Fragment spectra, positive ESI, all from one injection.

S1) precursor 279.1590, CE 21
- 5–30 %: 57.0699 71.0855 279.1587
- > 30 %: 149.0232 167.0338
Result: Tentatively MEHP, CCCCC(CC)COC(=O)c1ccccc1C(=O)O (C16H22O4, [M+H]+). Class: Benzene and substituted derivatives. Retention 1179 s.
Annotated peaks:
  279.1587: precursor
  167.0338: C8H7O4+ loss of C8H16
  149.0232: C8H5O3+ loss of C8H18O
  71.0855: C5H11+
  57.0699: C4H9+
Ranked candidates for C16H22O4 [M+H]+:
  MEHP, CCCCC(CC)COC(=O)c1ccccc1C(=O)O, p=67%
  Octyl hydrogen phthalate, CCCCCCCCOC(=O)c1ccccc1C(=O)O, p=4%
  something else, p=29%

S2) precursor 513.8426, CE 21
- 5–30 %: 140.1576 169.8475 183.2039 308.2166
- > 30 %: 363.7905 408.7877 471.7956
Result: Likely inorganic or metal-containing ion. Retention 1179 s.

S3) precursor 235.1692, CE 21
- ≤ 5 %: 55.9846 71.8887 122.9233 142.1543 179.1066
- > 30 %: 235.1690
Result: Tentative composition C15H23O2+. Retention 1180 s.

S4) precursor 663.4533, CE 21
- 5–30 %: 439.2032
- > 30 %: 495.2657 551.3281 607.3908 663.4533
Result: Likely Tris(2,4-di-tert-butylphenyl)phosphate, CC(C)(C)c1ccc(OP(=O)(Oc2ccc(C(C)(C)C)cc2C(C)(C)C)Oc2ccc(C(C)(C)C)cc2C(C)(C)C)c(C(C)(C)C)c1 (C42H63O4P, [M+H]+). Retention 1180 s.
Annotated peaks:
  663.4533: precursor
  607.3908: C38H56O4P+ loss of C4H8
  551.3281: C34H48O4P+ loss of C8H16
  495.2657: C30H40O4P+ loss of C12H24
  439.2032: C26H32O4P+
Ranked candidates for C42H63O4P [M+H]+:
  Tris(2,4-di-tert-butylphenyl)phosphate, CC(C)(C)c1ccc(OP(=O)(Oc2ccc(C(C)(C)C)cc2C(C)(C)C)Oc2ccc(C(C)(C)C)cc2C(C)(C)C)c(C(C)(C)C)c1, p=81%
  something else, p=19%

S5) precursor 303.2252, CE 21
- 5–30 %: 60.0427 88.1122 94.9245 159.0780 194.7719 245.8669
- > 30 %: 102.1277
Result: Not annotated. Retention 1181 s.

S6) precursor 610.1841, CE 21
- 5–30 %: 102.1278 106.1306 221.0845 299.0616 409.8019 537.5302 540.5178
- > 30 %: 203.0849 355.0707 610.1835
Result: Likely siloxane background ion. Retention 1182 s.

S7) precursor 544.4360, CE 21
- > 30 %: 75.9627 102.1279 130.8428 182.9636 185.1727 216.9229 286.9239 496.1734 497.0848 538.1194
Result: Tentative composition C34H58NO4+. Much of the strong signal is not assigned to this ion. Retention 1182 s.

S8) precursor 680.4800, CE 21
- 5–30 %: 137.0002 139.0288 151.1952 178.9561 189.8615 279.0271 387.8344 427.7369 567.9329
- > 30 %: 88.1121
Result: Composition C42H67NO4P+; not identified further. Another ion of the same compound would help confirm this. Much of the strong signal is not assigned to this ion. Retention 1182 s.

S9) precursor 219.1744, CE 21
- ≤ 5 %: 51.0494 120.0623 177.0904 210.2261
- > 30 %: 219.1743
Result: Tentative composition C15H23O+. A better scan would help confirm this. Retention 1182 s.

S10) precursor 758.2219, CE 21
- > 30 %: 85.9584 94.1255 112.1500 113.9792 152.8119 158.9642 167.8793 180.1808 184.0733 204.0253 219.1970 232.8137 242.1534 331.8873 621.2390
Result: Likely siloxane background ion. A better scan would help confirm this. Retention 1183 s.

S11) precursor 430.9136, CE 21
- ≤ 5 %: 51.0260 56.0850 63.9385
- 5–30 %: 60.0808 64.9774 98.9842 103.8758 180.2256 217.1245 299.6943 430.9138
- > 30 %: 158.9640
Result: Likely inorganic or metal-containing ion. A better scan would help confirm this. The spectrum may be mixed. Retention 1183 s.

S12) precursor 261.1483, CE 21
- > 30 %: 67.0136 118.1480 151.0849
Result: Tentative composition C16H21O3+. Another ion of the same compound would help confirm this. Retention 1184 s.

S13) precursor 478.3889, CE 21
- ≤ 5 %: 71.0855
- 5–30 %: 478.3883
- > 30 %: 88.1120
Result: Tentative composition C29H52NO4+. Retention 1184 s.
Annotated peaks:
  478.3883: precursor
  88.1120: C5H14N+
  71.0855: C5H11+

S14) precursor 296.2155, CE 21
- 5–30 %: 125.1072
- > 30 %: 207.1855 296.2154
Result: Ranked ion formulas (unconfirmed): C16H30N3S+ (87% of fragment height). If right, neutral C16H29N3S, [M+H]+. Under C16H30N3S+: assigned ions: 207.1855 C13H23N2+, 125.1072 C7H13N2+. Retention 1184 s.

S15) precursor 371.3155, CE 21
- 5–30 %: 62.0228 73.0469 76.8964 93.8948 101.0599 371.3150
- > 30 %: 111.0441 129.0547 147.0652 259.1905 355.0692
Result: Likely Di(2-ethylhexyl) adipate, CCCCC(CC)COC(=O)CCCCC(=O)OCC(CC)CCCC (C22H42O4, [M+H]+). Class: Fatty Acyls. Retention 1184 s.
Annotated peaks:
  371.3150: precursor
  259.1905: C14H27O4+ loss of C8H16
  147.0652: C6H11O4+
  129.0547: C6H9O3+
  111.0441: C6H7O2+
  101.0599: C5H9O2+
Ranked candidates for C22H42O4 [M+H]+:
  Di(2-ethylhexyl) adipate, CCCCC(CC)COC(=O)CCCCC(=O)OCC(CC)CCCC, p=88%
  Dioctyl adipate, CCCCCCCCOC(=O)CCCCC(=O)OCCCCCCCC, p=3%
  something else, p=9%

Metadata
Source: Homo sapiens; human cytomegalovirus
Instrument: Thermo Orbitrap Exploris 240
Preparation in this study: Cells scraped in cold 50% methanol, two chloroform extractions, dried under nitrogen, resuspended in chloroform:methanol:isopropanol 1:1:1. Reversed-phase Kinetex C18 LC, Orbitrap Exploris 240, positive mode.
Method: positive mode, reversed phase C18
Strain: primary human foreskin fibroblasts (HFF)
Time: 72 hours post infection
Material: cultured primary fibroblast cells
Treatment: HCMV infection with vehicle (water)
Title: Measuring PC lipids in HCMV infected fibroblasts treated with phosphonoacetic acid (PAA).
